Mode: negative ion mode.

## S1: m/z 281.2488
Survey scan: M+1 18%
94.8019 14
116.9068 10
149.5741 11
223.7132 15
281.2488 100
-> Ion formula C18H33O2-; adduct and structure open. This scan alone may not settle the call. Retention 16.0 min. Energy setting: 77.

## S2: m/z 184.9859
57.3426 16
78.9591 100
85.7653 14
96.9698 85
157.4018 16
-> Tentatively 3-phosphoglyceric acid, O=C(O)C(O)COP(=O)(O)O (C3H7O7P, [M-H]-). Retention 16.0 min. Energy setting: 77.
Chance of each structure for C3H7O7P [M-H]-: 3-phosphoglyceric acid, O=C(O)C(O)COP(=O)(O)O, p=0.59 | 2-phosphoglyceric acid, O=C(O)C(CO)OP(=O)(O)O, p=0.22 | phosphono 2,3-dihydroxypropanoate, O=C(OP(=O)(O)O)C(O)CO, p=0.03 | other, p=0.16
Peak assignments: 78.9591: O3P- | 96.9698: H2O4P-

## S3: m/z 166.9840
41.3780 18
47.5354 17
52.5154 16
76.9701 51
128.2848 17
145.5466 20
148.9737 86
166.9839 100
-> Reads as inorganic or metal-containing ion. Retention 16.0 min. Energy setting: 77.

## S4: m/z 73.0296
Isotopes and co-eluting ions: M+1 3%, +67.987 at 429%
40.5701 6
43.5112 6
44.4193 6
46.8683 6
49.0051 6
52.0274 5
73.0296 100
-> Ion formula C3H5O2-; adduct and structure open. This scan alone may not settle the call. Retention 16.0 min. Energy setting: 77.

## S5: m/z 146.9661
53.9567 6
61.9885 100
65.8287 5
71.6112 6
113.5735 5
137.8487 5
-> Reads as inorganic or metal-containing ion. This scan alone may not settle the call. Retention 16.0 min. Energy setting: 77.

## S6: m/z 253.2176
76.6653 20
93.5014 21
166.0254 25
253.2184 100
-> Ion formula C16H29O2-; adduct and structure open. This scan alone may not settle the call. The spectrum may be mixed. Retention 16.0 min. Energy setting: 77.

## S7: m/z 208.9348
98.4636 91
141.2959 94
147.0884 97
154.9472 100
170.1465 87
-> Tentative composition C5H3Cl2N2OS-. This scan alone may not settle the call. Some main peaks are unassigned, so the spectrum may be mixed. Retention 16.0 min. Energy setting: 77.

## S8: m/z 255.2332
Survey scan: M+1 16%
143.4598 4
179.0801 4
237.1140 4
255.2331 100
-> Tentative composition C16H31O2-. This scan alone may not settle the call. Retention 16.0 min. Energy setting: 77.

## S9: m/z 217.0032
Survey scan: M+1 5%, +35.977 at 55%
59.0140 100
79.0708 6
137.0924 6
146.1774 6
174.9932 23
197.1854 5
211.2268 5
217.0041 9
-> Precursor loses C2H2O to 174.9932. Tentative formulas, best first: C4H11O6P2- 0.39. Retention 16.0 min. Energy setting: 77.

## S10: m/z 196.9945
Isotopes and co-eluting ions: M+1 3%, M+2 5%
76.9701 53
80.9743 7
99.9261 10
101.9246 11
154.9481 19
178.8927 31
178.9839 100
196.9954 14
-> Reads as inorganic or metal-containing ion. Retention 16.0 min. Energy setting: 77.

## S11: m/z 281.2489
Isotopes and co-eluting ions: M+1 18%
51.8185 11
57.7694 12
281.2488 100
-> Ion formula C18H33O2-; adduct and structure open. This scan alone may not settle the call. Retention 16.0 min. Energy setting: 77.

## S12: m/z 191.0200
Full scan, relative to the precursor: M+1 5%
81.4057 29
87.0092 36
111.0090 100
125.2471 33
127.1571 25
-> Tentatively Citric acid, O=C(O)CC(O)(CC(=O)O)C(=O)O or a related isomer (C6H8O7, [M-H]-). Retention 16.0 min. Energy setting: 77.
Chance of each structure for C6H8O7 [M-H]-: Citric acid, O=C(O)CC(O)(CC(=O)O)C(=O)O, p=0.36 | Glucaro-1,4-lactone, O=C1OC(C(O)C(=O)O)C(O)C1O, p=0.10 | 2,3,4,6-tetrahydroxy-5-oxohex-2-enoic acid, O=C(O)C(O)=C(O)C(O)C(=O)CO, p=0.08 | other, p=0.46
Peak assignments: 87.0092: C3H3O3- | 111.0090: C5H3O3-

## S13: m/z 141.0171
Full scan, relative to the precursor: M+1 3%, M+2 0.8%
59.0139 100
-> Tentative composition C4H6NaO4-. This ion alone may not settle the call. Retention 16.0 min. Energy setting: 77.
Peak assignments: 59.0139: C2H3O2-

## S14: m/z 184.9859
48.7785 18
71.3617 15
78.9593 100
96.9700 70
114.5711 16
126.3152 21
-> Tentatively 3-phosphoglyceric acid, O=C(O)C(O)COP(=O)(O)O (C3H7O7P, [M-H]-). Retention 16.0 min. Energy setting: 77.
Chance of each structure for C3H7O7P [M-H]-: 3-phosphoglyceric acid, O=C(O)C(O)COP(=O)(O)O, p=0.59 | 2-phosphoglyceric acid, O=C(O)C(CO)OP(=O)(O)O, p=0.22 | phosphono 2,3-dihydroxypropanoate, O=C(OP(=O)(O)O)C(O)CO, p=0.03 | other, p=0.16
Peak assignments: 78.9593: O3P- | 96.9700: H2O4P-

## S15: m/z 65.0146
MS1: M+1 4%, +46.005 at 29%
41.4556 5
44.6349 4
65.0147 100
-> Tentative composition C3HN2-. This scan alone may not settle the call. Retention 16.0 min. Energy setting: 77.

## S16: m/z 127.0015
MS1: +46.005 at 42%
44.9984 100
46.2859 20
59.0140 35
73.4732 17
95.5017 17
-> Likely salt cluster ion: C3H4O4Na-. Retention 16.0 min. Energy setting: 77.

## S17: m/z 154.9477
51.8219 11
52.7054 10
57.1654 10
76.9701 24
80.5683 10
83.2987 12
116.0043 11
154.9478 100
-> Tentative composition C2H3O4S2-. This scan alone may not settle the call. The spectrum may be mixed. Retention 16.1 min. Energy setting: 77.

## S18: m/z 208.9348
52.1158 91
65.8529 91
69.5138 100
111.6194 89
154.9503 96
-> Tentative composition C5H3Cl2N2OS-. This scan alone may not settle the call. Some main peaks are unassigned, so the spectrum may be mixed. Retention 16.1 min. Energy setting: 77.

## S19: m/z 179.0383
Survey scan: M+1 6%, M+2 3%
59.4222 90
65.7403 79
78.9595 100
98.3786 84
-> Tentative composition C6H11O4S-. This scan alone may not settle the call. Some main peaks are unassigned, so the spectrum may be mixed. Retention 16.1 min. Energy setting: 77.

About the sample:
Sample origin: Escherichia coli
Acquired on: Thermo Orbitrap Exploris 240
Treatment: untreated growth control
Material: bacterial cell pellet
Time: 2 h
Strain: clinical isolate
Data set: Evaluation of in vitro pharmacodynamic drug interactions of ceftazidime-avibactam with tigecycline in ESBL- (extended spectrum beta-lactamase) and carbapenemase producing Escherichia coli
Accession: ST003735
